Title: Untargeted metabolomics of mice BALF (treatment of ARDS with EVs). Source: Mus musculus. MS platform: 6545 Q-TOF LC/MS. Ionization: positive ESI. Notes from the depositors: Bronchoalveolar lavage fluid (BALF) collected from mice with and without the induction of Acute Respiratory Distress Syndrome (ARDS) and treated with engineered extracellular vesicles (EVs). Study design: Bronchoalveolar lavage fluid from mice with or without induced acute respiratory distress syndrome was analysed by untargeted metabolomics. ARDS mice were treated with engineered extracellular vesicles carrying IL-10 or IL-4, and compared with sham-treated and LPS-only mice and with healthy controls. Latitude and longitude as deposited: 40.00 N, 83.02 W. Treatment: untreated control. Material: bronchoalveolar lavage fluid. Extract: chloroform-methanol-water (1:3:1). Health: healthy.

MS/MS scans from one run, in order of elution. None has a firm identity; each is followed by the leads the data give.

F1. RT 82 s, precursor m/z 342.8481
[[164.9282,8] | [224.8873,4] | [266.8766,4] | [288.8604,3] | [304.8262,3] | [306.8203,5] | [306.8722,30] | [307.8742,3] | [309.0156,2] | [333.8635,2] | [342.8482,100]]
Likely inorganic or metal-containing ion.

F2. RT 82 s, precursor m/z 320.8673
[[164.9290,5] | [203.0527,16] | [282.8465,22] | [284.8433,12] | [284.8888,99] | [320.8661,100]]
Likely inorganic or metal-containing ion.

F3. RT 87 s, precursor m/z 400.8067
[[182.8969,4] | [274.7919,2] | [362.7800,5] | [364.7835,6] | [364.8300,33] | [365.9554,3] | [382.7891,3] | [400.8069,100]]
Likely inorganic or metal-containing ion. This scan alone may not settle the call.

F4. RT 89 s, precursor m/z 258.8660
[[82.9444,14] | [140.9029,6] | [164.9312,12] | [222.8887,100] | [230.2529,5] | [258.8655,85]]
Likely inorganic or metal-containing ion.

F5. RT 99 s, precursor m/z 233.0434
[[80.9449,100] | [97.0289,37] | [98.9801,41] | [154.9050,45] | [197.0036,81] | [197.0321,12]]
Tentative composition C5H14O8P+. This scan alone may not settle the call. Some main peaks are unassigned, so the spectrum may be mixed.

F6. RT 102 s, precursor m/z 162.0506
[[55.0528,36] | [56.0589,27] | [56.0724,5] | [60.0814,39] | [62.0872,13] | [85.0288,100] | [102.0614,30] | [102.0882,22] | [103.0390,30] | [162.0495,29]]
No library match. Formula: undetermined.

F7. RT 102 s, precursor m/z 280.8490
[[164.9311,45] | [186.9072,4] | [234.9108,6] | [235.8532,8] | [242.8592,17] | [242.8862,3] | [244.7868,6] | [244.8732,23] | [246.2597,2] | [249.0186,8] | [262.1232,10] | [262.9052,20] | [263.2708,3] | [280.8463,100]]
Likely inorganic or metal-containing ion.

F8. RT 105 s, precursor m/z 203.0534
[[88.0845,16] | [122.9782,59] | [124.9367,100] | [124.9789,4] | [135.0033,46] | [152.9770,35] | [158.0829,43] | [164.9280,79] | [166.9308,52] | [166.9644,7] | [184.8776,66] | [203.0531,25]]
Likely inorganic or metal-containing ion. This scan alone may not settle the call.

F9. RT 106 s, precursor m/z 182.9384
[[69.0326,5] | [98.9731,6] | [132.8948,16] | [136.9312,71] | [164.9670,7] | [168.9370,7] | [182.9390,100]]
Likely inorganic or metal-containing ion.

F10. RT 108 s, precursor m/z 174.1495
[[56.0489,5] C3H6N+ | [59.0505,44] | [69.0697,13] C5H9+ | [72.0808,18] C4H10N+ | [74.0594,9] C3H8NO+ | [96.0806,10] C6H10N+ | [98.0971,42] C6H12N+ | [114.0906,11] | [115.0707,4] | [116.1088,11] | [117.0739,4] | [120.9537,10] | [156.9616,5] | [174.1497,100] C9H20NO2+ precursor]
Ion formula C9H20NO2+; adduct and structure open.
Structure candidates for C9H21NO3 [M+H-H2O]+, most likely first: Triisopropanolamine, CC(O)CN(CC(C)O)CC(C)O 0.30; none of these 0.70

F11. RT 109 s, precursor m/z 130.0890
[[74.0261,15] | [84.0433,5] | [84.0807,100] C5H10N+ | [84.9598,8] | [130.0858,11] C6H12NO2+ precursor]
Likely formula C6H11NO2 ([M+H]+, ion C6H12NO2+).

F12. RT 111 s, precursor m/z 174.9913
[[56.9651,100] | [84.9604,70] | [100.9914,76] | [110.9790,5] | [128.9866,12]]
Likely calcium adduct ion: CaC4H7O5+.

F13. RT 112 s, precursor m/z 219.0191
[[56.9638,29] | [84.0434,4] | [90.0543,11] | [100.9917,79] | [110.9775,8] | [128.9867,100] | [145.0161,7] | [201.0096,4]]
Likely calcium adduct ion: CaC6H11O6+.

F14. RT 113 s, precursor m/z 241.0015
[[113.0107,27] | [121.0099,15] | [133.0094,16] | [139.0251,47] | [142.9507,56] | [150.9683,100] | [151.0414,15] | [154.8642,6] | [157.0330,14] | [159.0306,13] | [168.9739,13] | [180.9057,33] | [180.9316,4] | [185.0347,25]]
Likely inorganic or metal-containing ion. This scan alone may not settle the call.

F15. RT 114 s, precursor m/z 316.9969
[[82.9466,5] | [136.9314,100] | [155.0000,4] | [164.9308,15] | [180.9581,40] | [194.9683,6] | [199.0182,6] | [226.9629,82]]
Likely inorganic or metal-containing ion.

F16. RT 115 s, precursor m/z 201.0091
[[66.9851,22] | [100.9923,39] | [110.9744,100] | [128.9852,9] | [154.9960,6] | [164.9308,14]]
Likely inorganic or metal-containing ion.

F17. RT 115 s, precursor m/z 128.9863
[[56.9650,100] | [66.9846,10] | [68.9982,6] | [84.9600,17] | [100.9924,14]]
Likely inorganic or metal-containing ion.

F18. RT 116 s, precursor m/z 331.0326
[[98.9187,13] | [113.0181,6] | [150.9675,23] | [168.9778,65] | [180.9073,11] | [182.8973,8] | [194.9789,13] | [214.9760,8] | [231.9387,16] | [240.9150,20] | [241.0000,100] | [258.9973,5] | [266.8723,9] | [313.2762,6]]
Likely inorganic or metal-containing ion.

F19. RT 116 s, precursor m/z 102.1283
[[56.0508,6] | [58.0649,15] C3H8N+ | [69.9853,2] | [72.0802,3] C4H10N+ | [74.0968,33] C4H12N+ | [85.0906,2] | [94.9986,3] | [102.1280,100] C6H16N+ precursor]
[M+H]+ of C6H15N, probably Triethylamine, CCN(CC)CC. Class: Organonitrogen compounds.
Structure candidates for C6H15N [M+H]+, most likely first: Triethylamine, CCN(CC)CC 0.76; none of these 0.24

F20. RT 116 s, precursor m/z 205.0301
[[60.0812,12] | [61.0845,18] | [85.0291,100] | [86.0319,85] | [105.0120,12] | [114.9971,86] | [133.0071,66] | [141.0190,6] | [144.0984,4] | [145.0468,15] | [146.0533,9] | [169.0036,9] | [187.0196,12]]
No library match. Formula: undetermined. Precursor loses H2O to 187.0196.

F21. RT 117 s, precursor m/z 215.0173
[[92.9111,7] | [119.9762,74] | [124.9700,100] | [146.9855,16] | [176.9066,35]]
Likely inorganic or metal-containing ion.

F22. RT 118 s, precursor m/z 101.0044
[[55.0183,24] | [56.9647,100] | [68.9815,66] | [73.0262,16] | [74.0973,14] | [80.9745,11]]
Likely inorganic or metal-containing ion.

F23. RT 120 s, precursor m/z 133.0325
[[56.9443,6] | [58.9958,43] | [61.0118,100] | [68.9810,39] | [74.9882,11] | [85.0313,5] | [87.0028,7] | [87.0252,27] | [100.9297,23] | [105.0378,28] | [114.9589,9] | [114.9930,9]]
Tentative composition C5H9O2S+.

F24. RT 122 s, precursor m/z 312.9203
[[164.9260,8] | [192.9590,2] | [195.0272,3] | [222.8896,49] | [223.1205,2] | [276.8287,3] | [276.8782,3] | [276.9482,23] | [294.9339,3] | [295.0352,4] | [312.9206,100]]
Likely inorganic or metal-containing ion.

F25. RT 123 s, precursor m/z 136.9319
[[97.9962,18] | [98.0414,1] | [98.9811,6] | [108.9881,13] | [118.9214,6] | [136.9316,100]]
Likely inorganic or metal-containing ion. This scan alone may not settle the call.

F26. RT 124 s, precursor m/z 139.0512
[[61.0113,9] | [61.0391,16] | [79.0203,24] | [93.0445,52] C5H5N2+ | [95.0606,26] C5H7N2+ | [97.0398,13] C4H5N2O+ | [121.0401,100] C6H5N2O+ | [123.9369,6] | [139.0500,88] C6H7N2O2+ precursor]
[M+H]+ of C6H6N2O2, probably Urocanic acid, O=C(O)C=Cc1cnc[nH]1. Class: Azoles.
Structure candidates for C6H6N2O2 [M+H]+, most likely first: Urocanic acid, O=C(O)C=Cc1cnc[nH]1 0.78; none of these 0.22

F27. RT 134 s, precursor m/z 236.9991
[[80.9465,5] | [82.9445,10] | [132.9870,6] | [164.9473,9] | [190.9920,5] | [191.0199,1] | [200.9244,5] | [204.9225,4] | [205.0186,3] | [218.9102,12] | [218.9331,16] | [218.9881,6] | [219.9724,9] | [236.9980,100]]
Likely inorganic or metal-containing ion.

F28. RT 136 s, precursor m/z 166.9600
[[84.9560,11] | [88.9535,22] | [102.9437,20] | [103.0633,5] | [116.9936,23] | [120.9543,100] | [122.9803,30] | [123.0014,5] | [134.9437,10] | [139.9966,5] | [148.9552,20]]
Likely inorganic or metal-containing ion.

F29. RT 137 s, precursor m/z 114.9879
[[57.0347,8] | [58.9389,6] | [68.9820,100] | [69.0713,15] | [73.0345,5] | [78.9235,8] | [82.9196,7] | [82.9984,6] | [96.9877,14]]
Likely inorganic or metal-containing ion.
